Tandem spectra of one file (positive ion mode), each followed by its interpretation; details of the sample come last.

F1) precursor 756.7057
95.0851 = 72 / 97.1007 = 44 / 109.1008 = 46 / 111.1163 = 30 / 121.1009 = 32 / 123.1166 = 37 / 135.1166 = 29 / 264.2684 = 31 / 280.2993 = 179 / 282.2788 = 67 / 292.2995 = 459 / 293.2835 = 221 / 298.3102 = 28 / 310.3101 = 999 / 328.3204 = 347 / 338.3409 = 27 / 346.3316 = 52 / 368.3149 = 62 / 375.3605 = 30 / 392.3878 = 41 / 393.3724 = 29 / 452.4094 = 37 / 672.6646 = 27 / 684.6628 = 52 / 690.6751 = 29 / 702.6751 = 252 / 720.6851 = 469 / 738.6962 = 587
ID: Likely the lipid Cer 46:0;O5 (C46H93NO6, [M+H]+). Estimated probability 0.77. It comes off at 1543 s.
Peak formulas, by exact mass: 738.6962 = C46H92NO5+ (loss of H2O); 720.6851 = C46H90NO4+ (loss of 2 H2O); 702.6751 = C46H88NO3+ (loss of 3 H2O); 684.6628 = C46H86NO2+ (loss of H8O4); 392.3878 = C26H50NO+; 368.3149 = C22H42NO3+; 346.3316 = C20H44NO3+; 328.3204 = C20H42NO2+; 310.3101 = C20H40NO+; 293.2835 = C20H37O+; 292.2995 = C20H38N+; 282.2788 = C18H36NO+; 280.2993 = C19H38N+; 109.1008 = C8H13+; 97.1007 = C7H13+; 95.0851 = C7H11+

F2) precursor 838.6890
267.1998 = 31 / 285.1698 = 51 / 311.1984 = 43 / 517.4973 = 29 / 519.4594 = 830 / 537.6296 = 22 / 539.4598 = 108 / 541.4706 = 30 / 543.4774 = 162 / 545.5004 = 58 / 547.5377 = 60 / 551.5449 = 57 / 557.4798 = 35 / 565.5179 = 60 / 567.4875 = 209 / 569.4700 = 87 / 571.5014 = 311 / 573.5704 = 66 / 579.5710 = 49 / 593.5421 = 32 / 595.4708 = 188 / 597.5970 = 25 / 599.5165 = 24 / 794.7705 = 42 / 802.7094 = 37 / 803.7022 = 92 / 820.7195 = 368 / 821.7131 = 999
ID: Best ion formula, uncertain: C53H92NO6+. It comes off at 1545 s.

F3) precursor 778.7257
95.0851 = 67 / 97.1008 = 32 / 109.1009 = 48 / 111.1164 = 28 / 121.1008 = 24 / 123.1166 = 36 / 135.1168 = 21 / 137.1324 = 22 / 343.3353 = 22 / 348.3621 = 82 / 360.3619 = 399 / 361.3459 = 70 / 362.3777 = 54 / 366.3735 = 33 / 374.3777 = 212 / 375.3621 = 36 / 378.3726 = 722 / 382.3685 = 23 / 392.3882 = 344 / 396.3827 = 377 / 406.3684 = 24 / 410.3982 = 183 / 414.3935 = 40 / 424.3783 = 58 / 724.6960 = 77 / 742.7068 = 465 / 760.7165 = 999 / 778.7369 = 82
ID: Tentatively the lipid Cer 49:2;O4 (C49H95NO5, [M+H]+). Estimated probability 0.65. It comes off at 1549 s.
Peak formulas, by exact mass: 760.7165 = C49H94NO4+ (loss of H2O); 742.7068 = C49H92NO3+ (loss of 2 H2O); 724.6960 = C49H90NO2+ (loss of 3 H2O); 424.3783 = C26H50NO3+; 410.3982 = C26H52NO2+; 396.3827 = C25H50NO2+; 392.3882 = C26H50NO+; 378.3726 = C25H48NO+; 374.3777 = C26H48N+; 362.3777 = C25H48N+; 361.3459 = C25H45O+; 360.3619 = C25H46N+; 348.3621 = C24H46N+; 109.1009 = C8H13+; 95.0851 = C7H11+

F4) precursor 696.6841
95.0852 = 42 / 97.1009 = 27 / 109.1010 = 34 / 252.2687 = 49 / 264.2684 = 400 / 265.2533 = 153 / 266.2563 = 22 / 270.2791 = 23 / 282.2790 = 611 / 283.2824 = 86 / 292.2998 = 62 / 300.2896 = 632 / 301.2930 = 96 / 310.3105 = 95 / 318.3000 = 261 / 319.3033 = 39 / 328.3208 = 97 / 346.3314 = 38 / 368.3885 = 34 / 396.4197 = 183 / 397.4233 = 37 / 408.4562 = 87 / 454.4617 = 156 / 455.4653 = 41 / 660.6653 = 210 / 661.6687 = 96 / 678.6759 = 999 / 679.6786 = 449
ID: Tentatively the lipid Cer 44:0;O3 (C44H89NO4, [M+H]+). Estimated probability 0.58. It comes off at 1551 s.
Peak formulas, by exact mass: 678.6759 = C44H88NO3+ (loss of H2O); 660.6653 = C44H86NO2+ (loss of 2 H2O); 454.4617 = C29H60NO2+; 408.4562 = C28H58N+; 396.4197 = C26H54NO+; 328.3208 = C20H42NO2+; 318.3000 = C18H40NO3+; 310.3105 = C20H40NO+; 300.2896 = C18H38NO2+; 292.2998 = C20H38N+; 282.2790 = C18H36NO+; 264.2684 = C18H34N+; 252.2687 = C17H34N+; 95.0852 = C7H11+

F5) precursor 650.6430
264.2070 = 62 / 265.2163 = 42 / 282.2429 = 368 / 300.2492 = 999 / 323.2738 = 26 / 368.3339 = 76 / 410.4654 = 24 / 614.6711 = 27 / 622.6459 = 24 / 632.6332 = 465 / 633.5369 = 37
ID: Best ion formula, uncertain: C42H84NO3+. It comes off at 1555 s.

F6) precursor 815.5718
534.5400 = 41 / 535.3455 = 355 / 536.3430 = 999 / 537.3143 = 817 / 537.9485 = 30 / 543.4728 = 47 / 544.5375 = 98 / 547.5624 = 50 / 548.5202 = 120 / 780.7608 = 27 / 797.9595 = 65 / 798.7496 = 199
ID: Best ion formula, uncertain: C53H73N4O3+. What was isolated is the M+2 isotope of that ion. Estimated probability 0.69. It comes off at 1559 s.

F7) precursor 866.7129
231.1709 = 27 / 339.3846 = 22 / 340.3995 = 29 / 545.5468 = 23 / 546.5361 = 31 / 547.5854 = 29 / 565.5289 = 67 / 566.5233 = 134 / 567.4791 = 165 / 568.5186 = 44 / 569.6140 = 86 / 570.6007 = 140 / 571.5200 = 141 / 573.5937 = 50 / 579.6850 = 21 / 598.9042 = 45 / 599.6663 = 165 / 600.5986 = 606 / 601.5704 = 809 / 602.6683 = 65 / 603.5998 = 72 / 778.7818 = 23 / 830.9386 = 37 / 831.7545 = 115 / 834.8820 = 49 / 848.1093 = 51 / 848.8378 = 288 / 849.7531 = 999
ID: Best ion formula, uncertain: C55H94NO6+. What was isolated is the M+2 isotope of that ion. It comes off at 1561 s.

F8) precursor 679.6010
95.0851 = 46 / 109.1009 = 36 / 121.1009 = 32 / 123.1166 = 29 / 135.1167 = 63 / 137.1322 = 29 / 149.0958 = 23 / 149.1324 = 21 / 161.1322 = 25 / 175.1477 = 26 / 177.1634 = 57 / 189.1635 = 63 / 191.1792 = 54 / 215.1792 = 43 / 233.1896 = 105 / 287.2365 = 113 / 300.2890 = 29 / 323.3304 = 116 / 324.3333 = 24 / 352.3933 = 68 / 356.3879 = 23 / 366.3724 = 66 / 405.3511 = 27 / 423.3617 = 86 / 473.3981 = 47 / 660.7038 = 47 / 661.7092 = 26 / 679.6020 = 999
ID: Tentatively CCCCCCCCCCCCCCCC(=O)OC1CCC2(C)C(CCC3(C)C2C(=O)C=C2C4C(C)C(C)CCC4(C)CCC23C)C1(C)C or a related isomer (C46H78O3, [M+H]+). Estimated probability 0.51. It comes off at 1562 s.
Peak formulas, by exact mass: 679.6020 = C46H79O3+ precursor; 473.3981 = C31H53O3+; 423.3617 = C30H47O+; 405.3511 = C30H45+; 323.3304 = C22H43O+; 287.2365 = C20H31O+; 233.1896 = C16H25O+; 215.1792 = C16H23+; 191.1792 = C14H23+; 189.1635 = C14H21+; 177.1634 = C13H21+; 175.1477 = C13H19+; 161.1322 = C12H17+; 149.1324 = C11H17+; 149.0958 = C10H13O+; 137.1322 = C10H17+; 135.1167 = C10H15+; 123.1166 = C9H15+; 121.1009 = C9H13+; 109.1009 = C8H13+; 95.0851 = C7H11+

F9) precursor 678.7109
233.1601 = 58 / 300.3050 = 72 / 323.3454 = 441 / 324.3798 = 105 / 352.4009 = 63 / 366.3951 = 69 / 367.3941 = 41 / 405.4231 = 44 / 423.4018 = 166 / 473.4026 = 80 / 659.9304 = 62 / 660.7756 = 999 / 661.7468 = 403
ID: Best ion formula, uncertain: C45H92NO2+. This scan alone may not settle the call. It comes off at 1563 s.

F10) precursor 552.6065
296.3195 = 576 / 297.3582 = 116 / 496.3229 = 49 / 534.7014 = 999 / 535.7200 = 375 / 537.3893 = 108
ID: Best ion formula, uncertain: C37H78NO+. This scan alone may not settle the call. It comes off at 1566 s.

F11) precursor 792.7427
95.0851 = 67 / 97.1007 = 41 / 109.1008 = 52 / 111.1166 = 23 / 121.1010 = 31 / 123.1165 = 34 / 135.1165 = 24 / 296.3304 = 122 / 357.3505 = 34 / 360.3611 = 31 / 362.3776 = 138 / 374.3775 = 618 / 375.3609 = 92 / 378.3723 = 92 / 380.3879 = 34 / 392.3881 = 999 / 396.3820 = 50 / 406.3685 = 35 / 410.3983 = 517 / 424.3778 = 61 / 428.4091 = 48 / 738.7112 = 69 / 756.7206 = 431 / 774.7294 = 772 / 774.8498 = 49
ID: Tentatively the lipid Cer 50:2;O4 (C50H97NO5, [M+H]+). Estimated probability 0.69. It comes off at 1566 s.
Peak formulas, by exact mass: 774.7294 = C50H96NO4+ (loss of H2O); 756.7206 = C50H94NO3+ (loss of 2 H2O); 738.7112 = C50H92NO2+ (loss of 3 H2O); 428.4091 = C26H54NO3+; 424.3778 = C26H50NO3+; 410.3983 = C26H52NO2+; 396.3820 = C25H50NO2+; 392.3881 = C26H50NO+; 378.3723 = C25H48NO+; 375.3609 = C26H47O+; 374.3775 = C26H48N+; 362.3776 = C25H48N+; 296.3304 = C20H42N+; 109.1008 = C8H13+; 97.1007 = C7H13+; 95.0851 = C7H11+

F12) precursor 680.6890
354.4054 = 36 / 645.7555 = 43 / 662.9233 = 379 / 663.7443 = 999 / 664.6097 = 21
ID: The ion is C44H90NO3+. This scan alone may not settle the call. Much of the strong signal is not assigned to this ion. It comes off at 1570 s.

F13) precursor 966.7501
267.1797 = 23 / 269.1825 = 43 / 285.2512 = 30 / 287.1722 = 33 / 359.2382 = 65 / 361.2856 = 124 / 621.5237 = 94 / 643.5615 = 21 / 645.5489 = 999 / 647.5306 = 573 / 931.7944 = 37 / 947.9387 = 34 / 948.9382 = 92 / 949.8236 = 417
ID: Best ion formula, uncertain: C63H100NO6+. This scan alone may not settle the call. It comes off at 1571 s.

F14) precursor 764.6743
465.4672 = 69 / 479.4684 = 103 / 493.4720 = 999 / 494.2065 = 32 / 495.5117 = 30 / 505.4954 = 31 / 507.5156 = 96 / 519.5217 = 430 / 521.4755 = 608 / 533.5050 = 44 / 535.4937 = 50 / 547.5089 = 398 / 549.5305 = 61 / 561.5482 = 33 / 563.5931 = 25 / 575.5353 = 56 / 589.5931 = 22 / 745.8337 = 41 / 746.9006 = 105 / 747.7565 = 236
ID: Best ion formula, uncertain: C47H90NO6+. It comes off at 1574 s.

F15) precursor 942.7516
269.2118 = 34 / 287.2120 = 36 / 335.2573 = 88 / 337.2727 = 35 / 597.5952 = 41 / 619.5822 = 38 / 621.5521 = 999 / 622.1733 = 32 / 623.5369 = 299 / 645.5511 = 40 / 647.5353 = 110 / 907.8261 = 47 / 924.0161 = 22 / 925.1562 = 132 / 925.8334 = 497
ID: Best ion formula, uncertain: C61H100NO6+. It comes off at 1578 s.

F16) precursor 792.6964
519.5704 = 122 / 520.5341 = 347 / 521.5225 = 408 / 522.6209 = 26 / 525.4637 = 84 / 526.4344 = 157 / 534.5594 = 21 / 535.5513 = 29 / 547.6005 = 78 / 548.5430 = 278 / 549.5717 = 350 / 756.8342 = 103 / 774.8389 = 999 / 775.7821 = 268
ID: The ion is C49H92NO6+. What was isolated is the M+2 isotope of that ion. It comes off at 1578 s.

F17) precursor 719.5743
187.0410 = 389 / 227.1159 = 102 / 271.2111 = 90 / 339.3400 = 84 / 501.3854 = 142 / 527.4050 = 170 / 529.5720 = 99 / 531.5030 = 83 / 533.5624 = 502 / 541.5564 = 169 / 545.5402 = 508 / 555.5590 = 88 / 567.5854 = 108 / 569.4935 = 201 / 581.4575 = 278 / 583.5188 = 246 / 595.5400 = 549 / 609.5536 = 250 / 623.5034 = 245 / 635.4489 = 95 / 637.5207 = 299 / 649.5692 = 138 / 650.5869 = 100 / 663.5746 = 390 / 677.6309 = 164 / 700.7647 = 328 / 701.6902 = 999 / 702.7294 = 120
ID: The ion is C51H75O2+. This scan alone may not settle the call. Much of the strong signal is not assigned to this ion. It comes off at 1582 s.

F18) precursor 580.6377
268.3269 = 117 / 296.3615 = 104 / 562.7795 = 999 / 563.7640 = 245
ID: Reads as inorganic or metal-containing ion. This scan alone may not settle the call. Estimated probability 0.78. It comes off at 1583 s.

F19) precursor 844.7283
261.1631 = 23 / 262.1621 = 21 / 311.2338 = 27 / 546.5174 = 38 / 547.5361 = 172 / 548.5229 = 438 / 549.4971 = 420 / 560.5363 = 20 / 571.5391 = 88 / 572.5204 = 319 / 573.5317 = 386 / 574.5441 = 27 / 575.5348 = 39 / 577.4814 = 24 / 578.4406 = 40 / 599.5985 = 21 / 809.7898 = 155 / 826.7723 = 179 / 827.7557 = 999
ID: The ion is C53H96NO6+. What was isolated is the M+2 isotope of that ion. It comes off at 1593 s.

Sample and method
Source given for the study: soil microbial community
Mass spectrometer: LTQ Orbitrap Velos Pro
Preparation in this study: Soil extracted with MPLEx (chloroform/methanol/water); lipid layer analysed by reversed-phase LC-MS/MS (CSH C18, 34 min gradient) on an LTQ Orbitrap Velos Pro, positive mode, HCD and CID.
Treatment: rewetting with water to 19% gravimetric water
Time: 180 min after wet-up
Method: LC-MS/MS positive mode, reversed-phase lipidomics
Material: arid grassland soil
Title: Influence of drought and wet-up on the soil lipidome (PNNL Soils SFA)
